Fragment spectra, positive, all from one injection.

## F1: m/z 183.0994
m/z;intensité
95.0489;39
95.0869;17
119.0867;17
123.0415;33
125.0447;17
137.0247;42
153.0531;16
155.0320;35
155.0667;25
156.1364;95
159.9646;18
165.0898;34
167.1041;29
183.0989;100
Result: Best ion formula, uncertain: C6H11N6O+. This scan alone may not settle the call. Observed at 3.3 min.

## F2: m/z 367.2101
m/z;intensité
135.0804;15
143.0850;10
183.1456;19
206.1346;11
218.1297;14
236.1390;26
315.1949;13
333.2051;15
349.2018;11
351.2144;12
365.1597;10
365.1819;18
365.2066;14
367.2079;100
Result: Best ion formula, uncertain: C18H32NaO6+. Another ion of the same compound would help confirm this. Observed at 3.4 min.

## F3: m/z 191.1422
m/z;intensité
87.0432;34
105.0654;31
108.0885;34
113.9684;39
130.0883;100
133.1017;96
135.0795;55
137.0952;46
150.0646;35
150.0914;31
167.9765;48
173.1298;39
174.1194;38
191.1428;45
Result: Composition C13H19O+; not identified further. This scan alone may not settle the call. Much of the strong signal is not assigned to this ion. Observed at 3.3 min.

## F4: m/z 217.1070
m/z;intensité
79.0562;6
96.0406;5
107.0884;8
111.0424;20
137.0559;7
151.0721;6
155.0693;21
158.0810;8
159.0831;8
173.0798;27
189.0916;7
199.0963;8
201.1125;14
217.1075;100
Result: Best ion formula, uncertain: C10H17O5+. Observed at 3.3 min.

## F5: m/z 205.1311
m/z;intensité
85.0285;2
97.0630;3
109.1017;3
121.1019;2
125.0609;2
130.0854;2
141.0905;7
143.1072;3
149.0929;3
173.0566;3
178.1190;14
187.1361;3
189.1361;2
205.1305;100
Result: Best ion formula, uncertain: C10H18N2NaO+. Another ion of the same compound would help confirm this. Observed at 3.4 min.

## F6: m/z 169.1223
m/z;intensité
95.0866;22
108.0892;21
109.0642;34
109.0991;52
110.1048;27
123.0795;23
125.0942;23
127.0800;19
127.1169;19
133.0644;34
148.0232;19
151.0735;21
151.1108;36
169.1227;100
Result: Ion C10H17O2+, likely [M+H]+ of C10H16O2; structure open. Much of the strong signal is not assigned to this ion. Observed at 3.2 min.

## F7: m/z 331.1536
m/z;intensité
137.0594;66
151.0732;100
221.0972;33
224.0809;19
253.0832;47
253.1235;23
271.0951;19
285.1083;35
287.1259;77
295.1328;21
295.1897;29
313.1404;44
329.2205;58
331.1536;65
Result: Ion C19H23O5+, likely [M+H]+ of C19H22O5; structure open. Observed at 3.3 min.

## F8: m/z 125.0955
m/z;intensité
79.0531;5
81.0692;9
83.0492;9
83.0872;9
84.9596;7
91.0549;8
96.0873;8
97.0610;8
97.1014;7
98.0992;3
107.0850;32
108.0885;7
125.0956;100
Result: Best ion formula, uncertain: C8H13O+. This scan alone may not settle the call. Confidence 0.79. Observed at 3.2 min.
Chance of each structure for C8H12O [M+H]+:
- 0.08 2,4-dimethylcyclohex-2-en-1-one, CC1=CC(C)CCC1=O
- 0.05 3,4-dimethylcyclohex-2-en-1-one, CC1=CC(=O)CCC1C
- 0.87 other
Peak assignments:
- 81.0692 = C6H9+ (loss of C2H4O)
- 83.0492 = C5H7O+ (loss of C3H6)
- 91.0549 = C7H7+ (loss of CH6O)
- 97.1014 = C7H13+ (loss of CO)
- 107.0850 = C8H11+ (loss of H2O)
- 125.0956 = C8H13O+ (precursor)

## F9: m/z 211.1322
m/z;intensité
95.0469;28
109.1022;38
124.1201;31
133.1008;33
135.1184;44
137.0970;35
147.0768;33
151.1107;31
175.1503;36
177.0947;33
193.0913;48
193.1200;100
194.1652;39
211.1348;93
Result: Losses from the precursor: C2H4O2 to 151.1107. Small ions: 137.0970 C9H13O+, 133.1008 C10H13+, 109.1022 C8H13+. Formula: undetermined. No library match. Observed at 3.3 min.

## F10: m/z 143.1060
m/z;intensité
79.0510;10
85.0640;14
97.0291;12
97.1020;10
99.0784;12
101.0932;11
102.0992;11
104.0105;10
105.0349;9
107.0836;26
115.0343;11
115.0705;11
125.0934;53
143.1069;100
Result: Composition C8H15O2+; not identified further. This scan alone may not settle the call. Observed at 3.4 min.

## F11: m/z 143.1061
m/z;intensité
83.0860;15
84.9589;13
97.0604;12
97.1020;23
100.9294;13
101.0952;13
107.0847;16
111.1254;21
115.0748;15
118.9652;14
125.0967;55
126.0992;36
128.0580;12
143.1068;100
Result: Best ion formula, uncertain: C8H15O2+. Observed at 3.4 min.

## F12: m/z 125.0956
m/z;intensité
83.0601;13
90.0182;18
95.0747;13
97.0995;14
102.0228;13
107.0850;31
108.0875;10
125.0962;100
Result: Best ion formula, uncertain: C8H13O+. This scan alone may not settle the call. Observed at 3.3 min.

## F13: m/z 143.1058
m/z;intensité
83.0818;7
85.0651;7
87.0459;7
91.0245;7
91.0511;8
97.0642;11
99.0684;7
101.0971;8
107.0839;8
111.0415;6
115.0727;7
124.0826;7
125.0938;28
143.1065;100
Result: Best ion formula, uncertain: C8H15O2+. This scan alone may not settle the call. Observed at 3.3 min.

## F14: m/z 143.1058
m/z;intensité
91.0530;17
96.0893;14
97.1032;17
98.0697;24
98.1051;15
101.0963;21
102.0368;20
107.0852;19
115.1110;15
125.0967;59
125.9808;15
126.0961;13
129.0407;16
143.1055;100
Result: Composition C8H15O2+; not identified further. This scan alone may not settle the call. Observed at 3.3 min.

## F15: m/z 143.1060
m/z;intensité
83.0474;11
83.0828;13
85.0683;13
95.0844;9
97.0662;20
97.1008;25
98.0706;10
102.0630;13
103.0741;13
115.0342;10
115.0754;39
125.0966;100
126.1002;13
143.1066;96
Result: Best ion formula, uncertain: C8H15O2+. Confidence 0.71. Observed at 3.3 min.
Chance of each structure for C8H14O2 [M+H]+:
- 0.23 ethyl 2-hexenoate, CCCC=CC(=O)OCC
- 0.04 CCCC1CCCC(=O)O1
- 0.73 other
Peak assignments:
- 97.1008 = C7H13+ (loss of CH2O2)
- 115.0754 = C6H11O2+ (loss of C2H4)
- 125.0966 = C8H13O+ (loss of H2O)
- 143.1066 = C8H15O2+ (precursor)

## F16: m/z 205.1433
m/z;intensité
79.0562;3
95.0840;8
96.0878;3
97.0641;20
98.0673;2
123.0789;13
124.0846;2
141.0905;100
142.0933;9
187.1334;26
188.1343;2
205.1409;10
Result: Ion C10H21O4+, likely [M+H]+ of C10H20O4; structure open. This scan alone may not settle the call. Confidence 0.88. Observed at 3.3 min.
Peak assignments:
- 97.0641 = C6H9O+
- 141.0905 = C8H13O2+ (loss of C2H8O2)
- 187.1334 = C10H19O3+ (loss of H2O)

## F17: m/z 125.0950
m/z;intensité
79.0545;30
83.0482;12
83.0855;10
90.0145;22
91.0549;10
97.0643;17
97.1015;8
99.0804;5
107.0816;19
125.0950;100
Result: Losses from the precursor: C2H4 to 97.0643, C2H2O to 83.0855, C3H6 to 83.0482. Small ions: 97.1015 C7H13+, 83.0855 C6H11+, 79.0545 C6H7+. Formula: undetermined. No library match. Observed at 3.3 min.

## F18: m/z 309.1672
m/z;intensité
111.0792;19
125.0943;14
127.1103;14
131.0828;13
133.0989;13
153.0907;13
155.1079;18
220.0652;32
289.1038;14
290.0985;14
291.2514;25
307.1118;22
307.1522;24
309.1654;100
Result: Best ion formula, uncertain: C15H26NaO5+. This scan alone may not settle the call. Observed at 3.4 min.

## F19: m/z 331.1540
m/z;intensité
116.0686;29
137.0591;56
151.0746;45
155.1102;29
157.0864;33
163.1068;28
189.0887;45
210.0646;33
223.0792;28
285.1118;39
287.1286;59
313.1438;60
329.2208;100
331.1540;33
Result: Ion C19H23O5+, likely [M+H]+ of C19H22O5; structure open. Observed at 3.3 min.

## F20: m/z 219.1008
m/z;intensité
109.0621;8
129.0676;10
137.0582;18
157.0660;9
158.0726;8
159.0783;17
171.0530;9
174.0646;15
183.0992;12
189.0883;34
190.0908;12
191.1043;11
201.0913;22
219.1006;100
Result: Composition C13H15O3+; not identified further. This scan alone may not settle the call. Observed at 3.2 min.

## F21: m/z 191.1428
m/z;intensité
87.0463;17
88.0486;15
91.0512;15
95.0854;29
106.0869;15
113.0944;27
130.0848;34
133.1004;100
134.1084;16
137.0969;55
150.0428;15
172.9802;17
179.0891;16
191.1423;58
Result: Composition C13H19O+; not identified further. Much of the strong signal is not assigned to this ion. Observed at 3.4 min.

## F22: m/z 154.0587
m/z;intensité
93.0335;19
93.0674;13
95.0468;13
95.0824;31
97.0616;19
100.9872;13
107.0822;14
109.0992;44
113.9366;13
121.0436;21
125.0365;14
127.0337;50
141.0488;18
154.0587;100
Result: Formula: undetermined. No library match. Observed at 3.3 min.

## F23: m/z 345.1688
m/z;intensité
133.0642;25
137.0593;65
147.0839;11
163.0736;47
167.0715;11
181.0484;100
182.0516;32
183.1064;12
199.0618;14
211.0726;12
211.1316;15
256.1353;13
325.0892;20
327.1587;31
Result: Best ion formula, uncertain: C20H25O5+. Confidence 0.82. Observed at 3.3 min.
Chance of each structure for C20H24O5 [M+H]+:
- 0.10 3,4-Divanillyltetrahydrofuran, COc1cc(CC2COCC2Cc2ccc(O)c(OC)c2)ccc1O
- 0.90 other
Peak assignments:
- 133.0642 = C9H9O+
- 137.0593 = C8H9O2+
- 181.0484 = C9H9O4+
- 211.1316 = C12H19O3+
- 327.1587 = C20H23O4+ (loss of H2O)

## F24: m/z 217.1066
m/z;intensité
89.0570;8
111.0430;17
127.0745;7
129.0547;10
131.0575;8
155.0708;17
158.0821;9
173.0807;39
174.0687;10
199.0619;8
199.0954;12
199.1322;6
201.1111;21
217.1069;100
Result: Best ion formula, uncertain: C9H14N4NaO+. This scan alone may not settle the call. Observed at 3.3 min.

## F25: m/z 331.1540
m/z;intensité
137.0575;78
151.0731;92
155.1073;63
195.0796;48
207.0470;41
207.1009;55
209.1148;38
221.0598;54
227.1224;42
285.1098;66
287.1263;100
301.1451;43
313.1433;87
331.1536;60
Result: Ion C19H23O5+, likely [M+H]+ of C19H22O5; structure open. Observed at 3.3 min.

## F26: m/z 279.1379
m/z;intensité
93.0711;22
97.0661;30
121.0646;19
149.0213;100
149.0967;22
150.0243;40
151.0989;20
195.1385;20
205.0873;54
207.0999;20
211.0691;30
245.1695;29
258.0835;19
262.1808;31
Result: Best ion formula, uncertain: C19H19O2+. This scan alone may not settle the call. Much of the strong signal is not assigned to this ion. Observed at 3.2 min.

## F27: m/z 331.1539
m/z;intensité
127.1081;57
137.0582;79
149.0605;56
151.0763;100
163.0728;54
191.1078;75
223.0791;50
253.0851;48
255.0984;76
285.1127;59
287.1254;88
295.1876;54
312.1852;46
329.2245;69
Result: Ion C19H23O5+, likely [M+H]+ of C19H22O5; structure open. Much of the strong signal is not assigned to this ion. Observed at 3.4 min.

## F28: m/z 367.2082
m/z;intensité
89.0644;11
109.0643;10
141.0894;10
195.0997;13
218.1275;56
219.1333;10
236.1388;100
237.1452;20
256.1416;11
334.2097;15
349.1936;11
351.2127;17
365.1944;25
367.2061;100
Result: Formula: undetermined. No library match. Observed at 3.3 min.

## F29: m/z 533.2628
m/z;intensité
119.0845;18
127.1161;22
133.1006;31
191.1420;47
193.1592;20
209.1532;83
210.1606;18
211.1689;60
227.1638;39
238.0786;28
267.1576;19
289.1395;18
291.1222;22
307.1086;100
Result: Ion C25H41O12+, likely [M+H]+ of C25H40O12; structure open. This scan alone may not settle the call. Confidence 0.73. Observed at 3.3 min.
Peak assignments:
- 119.0845 = C9H11+
- 133.1006 = C10H13+
- 191.1420 = C13H19O+
- 193.1592 = C13H21O+
- 209.1532 = C13H21O2+
- 211.1689 = C13H23O2+
- 227.1638 = C13H23O3+
- 238.0786 = C19H10+•
- 267.1576 = C15H23O4+
- 291.1222 = C16H19O5+

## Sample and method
Listed for the study as a whole: Homo sapiens, environmental samples
Instrument: maXis
Preparation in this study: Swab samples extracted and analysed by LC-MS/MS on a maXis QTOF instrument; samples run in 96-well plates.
Run details: material: house floor surface
Project: Amazon skin and environmental samples
Tags: Amazon, skin, environment
Accession: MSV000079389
